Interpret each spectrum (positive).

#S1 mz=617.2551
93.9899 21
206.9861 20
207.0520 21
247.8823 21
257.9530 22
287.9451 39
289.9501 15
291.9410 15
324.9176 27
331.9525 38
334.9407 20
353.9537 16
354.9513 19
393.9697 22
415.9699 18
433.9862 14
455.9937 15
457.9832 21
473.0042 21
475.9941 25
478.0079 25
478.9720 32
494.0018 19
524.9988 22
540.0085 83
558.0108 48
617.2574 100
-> Best ion formula, uncertain: C30H42NaO12+. This scan alone may not settle the call. Much of the strong signal is not assigned to this ion. RT 217 s.

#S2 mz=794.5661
87.0433 1 C4H7O2+
349.2945 1 C19H41O5+
486.8557 1
794.5659 100 precursor
-> Best ion formula, uncertain: C45H81NO8P+. This scan alone may not settle the call. (p = 0.80). RT 431 s.

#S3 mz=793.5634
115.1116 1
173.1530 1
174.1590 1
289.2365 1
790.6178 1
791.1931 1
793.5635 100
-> Best ion formula, uncertain: C40H82NaO13+. Another ion of the same compound would help confirm this. RT 433 s.

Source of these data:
Source: Homo sapiens
MS platform: maXis
Preparation in this study: Skin sampled with 50% ethanol-soaked cotton swabs, extracted with 100% methanol, internal standards sulfamethizole and sulfachloropyridazine; reverse-phase C18 LC-MS, ESI positive, maXis Impact HD.
Method: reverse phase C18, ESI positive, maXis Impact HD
Material: axilla skin swab
Time: clinic visit
Extract: methanol 100%
Side: Right
Clinical group: transplant recipients, chronic illness
Treatment: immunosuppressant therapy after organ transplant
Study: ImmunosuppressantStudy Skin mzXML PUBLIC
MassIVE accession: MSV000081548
